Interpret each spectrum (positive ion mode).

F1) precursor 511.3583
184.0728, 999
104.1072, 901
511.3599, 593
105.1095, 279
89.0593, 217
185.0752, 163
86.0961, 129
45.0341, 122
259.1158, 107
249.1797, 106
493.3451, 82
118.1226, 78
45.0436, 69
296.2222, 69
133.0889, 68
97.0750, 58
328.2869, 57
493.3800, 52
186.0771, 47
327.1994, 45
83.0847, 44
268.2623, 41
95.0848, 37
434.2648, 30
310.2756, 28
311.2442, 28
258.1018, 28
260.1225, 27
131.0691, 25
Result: By mass alone: 118.1226 C6H16NO+, 104.1072 C5H14NO+, 97.0750 C5H9N2+, 89.0593 C4H9O2+, 86.0961 C5H12N+, 45.0341 C2H5O+. No formula scored well. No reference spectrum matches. It comes off at 368 s.

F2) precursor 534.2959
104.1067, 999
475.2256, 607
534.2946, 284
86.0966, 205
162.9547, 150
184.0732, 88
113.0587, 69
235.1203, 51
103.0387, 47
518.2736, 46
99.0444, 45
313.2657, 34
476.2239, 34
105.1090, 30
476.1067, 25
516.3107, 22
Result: Likely the lipid LPC 16:0 (C24H50NO7P, [M+K]+). Estimated probability 0.79. It comes off at 371 s.
Peaks:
- 86.0966: C5H12N+
- 99.0444: C5H7O2+
- 103.0387: C4H7O3+
- 104.1067: C5H14NO+
- 113.0587: C6H9O2+
- 162.9547: C2H5KO4P+
- 534.2946: precursor

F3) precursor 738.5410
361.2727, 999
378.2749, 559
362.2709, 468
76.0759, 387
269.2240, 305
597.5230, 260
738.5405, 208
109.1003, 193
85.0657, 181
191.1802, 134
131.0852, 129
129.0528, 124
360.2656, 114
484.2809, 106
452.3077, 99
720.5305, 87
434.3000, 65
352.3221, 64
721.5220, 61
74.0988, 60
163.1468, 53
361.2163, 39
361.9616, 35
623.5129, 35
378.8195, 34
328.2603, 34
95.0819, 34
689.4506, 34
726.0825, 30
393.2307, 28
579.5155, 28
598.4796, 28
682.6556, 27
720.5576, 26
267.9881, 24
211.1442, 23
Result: Ion C42H77NO7P+, likely [M+H]+ of C42H76NO7P; structure open. Likely class: Glycerophospholipids. Estimated probability 0.98. It comes off at 376 s.
Peaks:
- 76.0759: C3H10NO+
- 85.0657: C5H9O+
- 109.1003: C8H13+
- 131.0852: C10H11+
- 191.1802: C14H23+
- 352.3221: C22H42NO2+
- 360.2656: C19H39NO3P+
- 361.2727: C23H37O3+
- 378.2749: C19H41NO4P+
- 434.3000: C22H45NO5P+
- 484.2809: C25H43NO6P+
- 597.5230: C40H69O3+
- 720.5305: C42H75NO6P+
- 738.5405: precursor

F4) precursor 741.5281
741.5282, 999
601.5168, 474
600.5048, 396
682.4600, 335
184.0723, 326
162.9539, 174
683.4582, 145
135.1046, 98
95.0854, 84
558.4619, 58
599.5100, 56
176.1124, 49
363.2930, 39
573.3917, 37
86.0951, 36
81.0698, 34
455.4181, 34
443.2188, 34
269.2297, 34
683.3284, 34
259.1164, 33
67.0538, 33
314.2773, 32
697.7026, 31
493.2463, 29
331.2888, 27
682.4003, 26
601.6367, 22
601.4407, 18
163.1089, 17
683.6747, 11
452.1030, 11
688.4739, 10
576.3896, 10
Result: By mass alone: 95.0854 C7H11+, 81.0698 C6H9+, 67.0538 C5H7+. No formula scored well. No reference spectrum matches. It comes off at 377 s.

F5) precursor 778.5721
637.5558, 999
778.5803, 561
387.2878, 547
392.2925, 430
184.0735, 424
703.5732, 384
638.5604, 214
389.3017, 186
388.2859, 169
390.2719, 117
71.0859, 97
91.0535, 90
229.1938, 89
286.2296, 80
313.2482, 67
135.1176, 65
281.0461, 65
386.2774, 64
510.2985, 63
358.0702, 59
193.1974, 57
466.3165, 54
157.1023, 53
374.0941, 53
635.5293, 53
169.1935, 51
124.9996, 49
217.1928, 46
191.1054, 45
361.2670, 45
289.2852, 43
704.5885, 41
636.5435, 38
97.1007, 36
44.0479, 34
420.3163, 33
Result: Neutral losses: C2H8NO4P to 637.5558. By mass alone: 135.1176 C10H15+, 91.0535 C7H7+, 71.0859 C5H11+. No formula scored well. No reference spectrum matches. It comes off at 378 s.

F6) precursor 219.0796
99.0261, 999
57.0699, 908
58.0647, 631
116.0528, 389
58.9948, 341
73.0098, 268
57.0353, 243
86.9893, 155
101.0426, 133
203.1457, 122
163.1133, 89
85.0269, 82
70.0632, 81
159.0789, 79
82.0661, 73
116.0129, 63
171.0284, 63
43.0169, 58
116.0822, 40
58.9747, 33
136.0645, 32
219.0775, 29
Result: Ion C8H15N2O3S+, likely [M+H]+ of C8H14N2O3S; structure open. Estimated probability 0.74. It comes off at 379 s.
Candidates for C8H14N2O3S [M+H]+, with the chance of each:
- CCCC1OCSC1=NOC(=O)NC 0.11
- CC1(C)NC(C(=O)NCC(=O)O)CS1 (in silico) 0.09
- C=CCNC(CS)C(=O)NCC(=O)O (in silico) 0.04
- something else 0.76
Peaks:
- 43.0169: C2H3O+
- 57.0699: C4H9+
- 58.0647: C3H8N+
- 58.9948: C2H3S+
- 73.0098: C3H5S+
- 86.9893: C3H3OS+
- 99.0261: C5H7S+
- 101.0426: C5H9S+
- 116.0528: C5H10NS+
- 219.0775: precursor

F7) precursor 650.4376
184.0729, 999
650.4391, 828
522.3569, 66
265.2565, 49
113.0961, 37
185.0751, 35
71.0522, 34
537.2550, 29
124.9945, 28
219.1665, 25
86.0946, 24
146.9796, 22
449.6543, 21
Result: Ion C33H65NO9P+, likely [M+H]+ of C33H64NO9P; structure open. Likely class: Glycerophospholipids. Estimated probability 0.87. It comes off at 383 s.
Peaks:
- 184.0729: C5H15NO4P+
- 522.3569: C26H53NO7P+
- 650.4391: precursor

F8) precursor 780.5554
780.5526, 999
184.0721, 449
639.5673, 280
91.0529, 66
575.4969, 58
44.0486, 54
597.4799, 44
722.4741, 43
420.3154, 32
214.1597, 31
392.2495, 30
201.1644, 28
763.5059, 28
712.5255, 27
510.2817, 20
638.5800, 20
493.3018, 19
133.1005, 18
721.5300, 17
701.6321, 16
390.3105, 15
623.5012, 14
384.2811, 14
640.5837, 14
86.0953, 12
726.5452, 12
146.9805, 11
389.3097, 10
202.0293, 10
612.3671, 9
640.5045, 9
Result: Ion C44H79NO8P+, likely [M+H]+ of C44H78NO8P; structure open. Likely class: Glycerophospholipids. Estimated probability 0.75. It comes off at 400 s.
Peaks:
- 44.0486: C2H6N+
- 133.1005: C10H13+
- 184.0721: C5H15NO4P+
- 201.1644: C15H21+
- 214.1597: C15H20N+
- 639.5673: C43H75O3+
- 712.5255: C40H75NO7P+
- 722.4741: C40H69NO8P+
- 780.5526: precursor

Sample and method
Species: Homo sapiens
MS platform: 6545 Q-TOF LC/MS
Dose: 10 uL injection
Project: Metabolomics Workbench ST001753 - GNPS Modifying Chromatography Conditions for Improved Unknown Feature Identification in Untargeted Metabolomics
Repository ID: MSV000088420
